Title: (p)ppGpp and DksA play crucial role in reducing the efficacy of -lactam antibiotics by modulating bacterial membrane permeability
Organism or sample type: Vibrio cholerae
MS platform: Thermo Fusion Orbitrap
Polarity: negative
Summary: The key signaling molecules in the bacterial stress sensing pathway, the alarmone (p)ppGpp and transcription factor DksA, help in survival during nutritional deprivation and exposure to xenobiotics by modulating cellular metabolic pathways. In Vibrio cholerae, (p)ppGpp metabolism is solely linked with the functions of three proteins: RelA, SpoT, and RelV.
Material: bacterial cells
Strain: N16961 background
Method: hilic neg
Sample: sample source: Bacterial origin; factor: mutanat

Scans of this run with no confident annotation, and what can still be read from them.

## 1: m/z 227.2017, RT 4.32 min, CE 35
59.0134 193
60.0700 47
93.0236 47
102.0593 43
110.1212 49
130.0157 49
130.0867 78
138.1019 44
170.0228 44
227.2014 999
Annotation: Ion formula C14H27O2-; adduct and structure open.

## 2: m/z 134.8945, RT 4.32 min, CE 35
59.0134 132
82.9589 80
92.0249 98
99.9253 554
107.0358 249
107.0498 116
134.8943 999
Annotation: No confident formula. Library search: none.

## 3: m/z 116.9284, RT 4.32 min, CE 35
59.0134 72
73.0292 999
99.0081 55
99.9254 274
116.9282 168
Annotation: No confident formula. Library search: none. The spectrum may be mixed.

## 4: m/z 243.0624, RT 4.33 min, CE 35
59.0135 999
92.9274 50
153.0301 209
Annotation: [M-H]- of C9H12N2O6; best candidate, uncertain: Pseudouridine, O=c1[nH]cc(C2OC(CO)C(O)C2O)c(=O)[nH]1. Confidence 0.60.
Peak assignments: 153.0301: C6H5N2O3- loss of C3H6O3; 59.0135: C2H3O2-
Chance of each structure for C9H12N2O6 [M-H]-: Pseudouridine, O=c1[nH]cc(C2OC(CO)C(O)C2O)c(=O)[nH]1 (0.60); O=c1cc(C2OC(CO)C(O)C2O)[nH]c(=O)[nH]1 (0.04); none of these (0.36)

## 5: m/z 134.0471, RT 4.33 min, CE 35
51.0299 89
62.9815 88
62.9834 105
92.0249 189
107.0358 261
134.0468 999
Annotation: Likely formula C5H5N5 ([M-H]-, ion C5H4N5-). Confidence 0.89.
Peak assignments: 134.0468: C5H4N5- precursor; 107.0358: C4H3N4- loss of HCN; 92.0249: C4H2N3- loss of CH2N2
Chance of each structure for C5H5N5 [M-H]-: Adenine, Nc1nc[nH]c2ncnc1-2 (0.49); none of these (0.51)

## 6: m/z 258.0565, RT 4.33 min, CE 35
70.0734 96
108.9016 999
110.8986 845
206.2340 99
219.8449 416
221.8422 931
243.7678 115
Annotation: Reads as inorganic or metal-containing ion. Confidence 0.80. The spectrum may be mixed.

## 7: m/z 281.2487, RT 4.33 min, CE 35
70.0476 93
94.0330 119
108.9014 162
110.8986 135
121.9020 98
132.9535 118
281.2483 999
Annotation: Best ion formula, uncertain: C18H33O2-.

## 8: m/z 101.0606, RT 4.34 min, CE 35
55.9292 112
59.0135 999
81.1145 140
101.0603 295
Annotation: Ion formula C5H9O2-; adduct and structure open. This scan alone may not settle the call. Confidence 0.92. The spectrum may be mixed.
Peak assignments: 101.0603: C5H9O2- precursor; 59.0135: C2H3O2- loss of C3H6
Chance of each structure for C5H10O2 [M-H]-: Propyl acetate, CCCOC(C)=O (0.14); Isopropyl acetate, CC(=O)OC(C)C (0.09); Methyl isobutyrate, COC(=O)C(C)C (0.04); isovalerate, CC(C)CC(=O)O (0.04); pent-4-ene-2,2-diol, C=CCC(C)(O)O (0.03); none of these (0.66)

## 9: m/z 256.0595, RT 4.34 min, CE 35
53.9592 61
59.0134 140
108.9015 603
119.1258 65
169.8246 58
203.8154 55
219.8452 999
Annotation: Reads as inorganic or metal-containing ion. Confidence 0.80.

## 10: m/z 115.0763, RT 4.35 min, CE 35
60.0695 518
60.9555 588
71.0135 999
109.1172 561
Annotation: Ion formula C6H11O2-; adduct and structure open. This scan alone may not settle the call. Much of the strong signal is not assigned to this ion.

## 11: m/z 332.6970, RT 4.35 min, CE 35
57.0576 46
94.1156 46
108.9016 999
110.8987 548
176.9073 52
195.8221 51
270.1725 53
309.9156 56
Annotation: Reads as inorganic or metal-containing ion. Confidence 0.65.

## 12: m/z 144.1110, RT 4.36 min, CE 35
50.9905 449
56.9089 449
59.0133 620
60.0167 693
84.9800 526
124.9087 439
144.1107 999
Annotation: Best ion formula, uncertain: C8H15O2-. What was isolated is the M+1 isotope of that ion.

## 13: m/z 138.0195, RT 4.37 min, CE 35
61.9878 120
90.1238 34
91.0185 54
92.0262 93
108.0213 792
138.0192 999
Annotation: Ion formula C6H4NO3-; adduct and structure open.

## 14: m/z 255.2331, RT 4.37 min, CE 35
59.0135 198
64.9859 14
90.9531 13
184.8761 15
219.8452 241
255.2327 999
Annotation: Likely formula C16H32O2 ([M-H]-, ion C16H31O2-).

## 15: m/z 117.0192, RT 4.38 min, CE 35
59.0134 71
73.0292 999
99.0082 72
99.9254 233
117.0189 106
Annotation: [M-H]- of C4H6O4; best candidate, uncertain: Succinic acid, O=C(O)CCC(=O)O. Confidence 0.63.
Peak assignments: 117.0189: C4H5O4- precursor; 99.0082: C4H3O3- loss of H2O; 73.0292: C3H5O2- loss of CO2; 59.0134: C2H3O2- loss of C2H2O2
Chance of each structure for C4H6O4 [M-H]-: Succinic acid, O=C(O)CCC(=O)O (0.63); none of these (0.37)
